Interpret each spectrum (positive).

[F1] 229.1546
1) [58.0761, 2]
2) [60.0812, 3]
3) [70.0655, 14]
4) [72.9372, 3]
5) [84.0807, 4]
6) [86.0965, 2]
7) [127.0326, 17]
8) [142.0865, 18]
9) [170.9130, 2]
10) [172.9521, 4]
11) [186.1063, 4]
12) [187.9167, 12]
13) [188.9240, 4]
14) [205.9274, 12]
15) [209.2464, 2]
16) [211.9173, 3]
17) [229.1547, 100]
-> Ion formula probably C11H21N2O3+. A better scan would help confirm this. tR 21 s.

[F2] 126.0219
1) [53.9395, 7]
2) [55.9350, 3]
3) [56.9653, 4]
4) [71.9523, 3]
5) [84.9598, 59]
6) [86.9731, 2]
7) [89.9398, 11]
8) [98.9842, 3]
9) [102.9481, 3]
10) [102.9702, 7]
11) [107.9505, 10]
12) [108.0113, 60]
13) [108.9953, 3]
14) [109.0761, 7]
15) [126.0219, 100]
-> Best structure, with high confidence: Taurine, NCCS(=O)(=O)O (C2H7NO3S, [M+H]+). tR 21 s.

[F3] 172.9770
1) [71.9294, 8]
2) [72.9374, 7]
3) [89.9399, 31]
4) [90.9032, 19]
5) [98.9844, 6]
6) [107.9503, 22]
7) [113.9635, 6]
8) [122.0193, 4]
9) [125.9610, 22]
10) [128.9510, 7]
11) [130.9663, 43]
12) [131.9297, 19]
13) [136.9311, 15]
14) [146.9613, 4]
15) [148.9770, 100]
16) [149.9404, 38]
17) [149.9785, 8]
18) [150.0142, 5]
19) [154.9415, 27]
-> Reads as inorganic or metal-containing ion. (p = 0.80). tR 23 s.

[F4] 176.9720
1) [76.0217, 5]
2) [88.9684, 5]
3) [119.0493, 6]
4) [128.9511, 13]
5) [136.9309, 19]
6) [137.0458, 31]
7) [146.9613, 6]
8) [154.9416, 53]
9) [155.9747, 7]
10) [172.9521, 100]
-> Reads as inorganic or metal-containing ion. (p = 0.80). tR 23 s.

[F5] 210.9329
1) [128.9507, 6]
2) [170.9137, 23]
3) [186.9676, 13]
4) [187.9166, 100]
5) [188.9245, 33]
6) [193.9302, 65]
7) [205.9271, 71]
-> Reads as inorganic or metal-containing ion. (p = 0.80). tR 24 s.

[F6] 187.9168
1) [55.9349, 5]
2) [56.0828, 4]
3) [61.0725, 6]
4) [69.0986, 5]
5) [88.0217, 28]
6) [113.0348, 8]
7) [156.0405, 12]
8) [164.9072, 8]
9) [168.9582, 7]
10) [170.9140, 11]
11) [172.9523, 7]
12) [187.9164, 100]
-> Reads as inorganic or metal-containing ion. A better scan would help confirm this. (p = 0.78). tR 24 s.

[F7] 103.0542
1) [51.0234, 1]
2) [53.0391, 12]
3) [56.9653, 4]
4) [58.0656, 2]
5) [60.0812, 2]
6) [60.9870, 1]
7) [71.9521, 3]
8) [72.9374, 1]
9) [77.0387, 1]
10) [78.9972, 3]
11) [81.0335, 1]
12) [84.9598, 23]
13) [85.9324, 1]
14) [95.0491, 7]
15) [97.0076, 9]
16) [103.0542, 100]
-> The ion is C8H7+. Another ion of the same compound would help confirm this. tR 28 s.

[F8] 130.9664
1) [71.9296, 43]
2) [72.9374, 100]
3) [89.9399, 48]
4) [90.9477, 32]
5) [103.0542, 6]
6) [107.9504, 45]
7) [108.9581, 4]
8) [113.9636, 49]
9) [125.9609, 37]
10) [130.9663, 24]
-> Reads as inorganic or metal-containing ion. (p = 0.80). tR 33 s.

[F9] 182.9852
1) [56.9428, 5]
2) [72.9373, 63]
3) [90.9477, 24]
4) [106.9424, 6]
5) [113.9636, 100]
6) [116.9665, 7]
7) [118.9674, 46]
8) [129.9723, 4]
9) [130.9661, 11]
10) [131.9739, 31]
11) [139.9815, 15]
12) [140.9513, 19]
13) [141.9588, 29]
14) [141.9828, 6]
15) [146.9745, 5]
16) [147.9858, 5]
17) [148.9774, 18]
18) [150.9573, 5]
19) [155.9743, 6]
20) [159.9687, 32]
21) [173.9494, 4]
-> Reads as inorganic or metal-containing ion. (p = 0.80). tR 33 s.

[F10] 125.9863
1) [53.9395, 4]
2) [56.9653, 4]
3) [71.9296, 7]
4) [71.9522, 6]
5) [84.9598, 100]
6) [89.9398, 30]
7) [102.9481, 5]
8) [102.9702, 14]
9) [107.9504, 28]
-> Reads as inorganic or metal-containing ion. (p = 0.80). tR 33 s.

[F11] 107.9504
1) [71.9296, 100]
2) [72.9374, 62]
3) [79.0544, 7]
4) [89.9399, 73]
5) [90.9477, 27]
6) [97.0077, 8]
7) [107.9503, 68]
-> Reads as inorganic or metal-containing ion. (p = 0.80). tR 34 s.

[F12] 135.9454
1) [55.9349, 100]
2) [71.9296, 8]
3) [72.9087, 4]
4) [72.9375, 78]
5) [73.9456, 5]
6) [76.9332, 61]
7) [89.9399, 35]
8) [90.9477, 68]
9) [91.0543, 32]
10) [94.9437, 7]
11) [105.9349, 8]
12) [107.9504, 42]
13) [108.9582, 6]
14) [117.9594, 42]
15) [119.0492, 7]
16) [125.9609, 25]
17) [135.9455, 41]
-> Reads as inorganic or metal-containing ion. (p = 0.80). tR 34 s.

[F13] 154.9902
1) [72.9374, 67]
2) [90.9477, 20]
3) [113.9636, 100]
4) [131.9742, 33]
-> Reads as inorganic or metal-containing ion. (p = 0.80). tR 35 s.

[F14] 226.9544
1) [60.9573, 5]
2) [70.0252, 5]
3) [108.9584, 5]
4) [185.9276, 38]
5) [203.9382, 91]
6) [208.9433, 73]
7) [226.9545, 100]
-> Reads as inorganic or metal-containing ion. (p = 0.80). tR 35 s.

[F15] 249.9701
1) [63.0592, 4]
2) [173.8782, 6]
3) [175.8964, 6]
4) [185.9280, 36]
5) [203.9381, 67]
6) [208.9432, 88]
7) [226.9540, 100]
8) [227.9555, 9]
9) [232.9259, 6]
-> Reads as inorganic or metal-containing ion. (p = 0.80). tR 36 s.

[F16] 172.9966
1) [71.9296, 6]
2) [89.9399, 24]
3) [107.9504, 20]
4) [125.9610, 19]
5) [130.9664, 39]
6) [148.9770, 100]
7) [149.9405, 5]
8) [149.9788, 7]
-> Reads as inorganic or metal-containing ion. (p = 0.80). tR 37 s.

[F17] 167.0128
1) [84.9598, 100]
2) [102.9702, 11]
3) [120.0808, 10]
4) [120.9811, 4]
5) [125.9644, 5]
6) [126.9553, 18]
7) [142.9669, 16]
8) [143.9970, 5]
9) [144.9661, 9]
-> Reads as inorganic or metal-containing ion. (p = 0.80). tR 41 s.

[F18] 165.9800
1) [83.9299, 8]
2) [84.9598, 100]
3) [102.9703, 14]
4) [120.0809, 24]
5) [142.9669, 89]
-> Reads as inorganic or metal-containing ion. (p = 0.80). tR 42 s.

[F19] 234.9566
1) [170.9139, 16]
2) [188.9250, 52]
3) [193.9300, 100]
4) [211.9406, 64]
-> Reads as inorganic or metal-containing ion. (p = 0.80). tR 42 s.

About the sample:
Organism: Mus musculus
MS platform: Q Exactive
Extract: methanol-water (1:1)
Method: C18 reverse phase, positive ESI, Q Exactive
Sex: female
Study: ABX 3D Mouse Plates 17-21
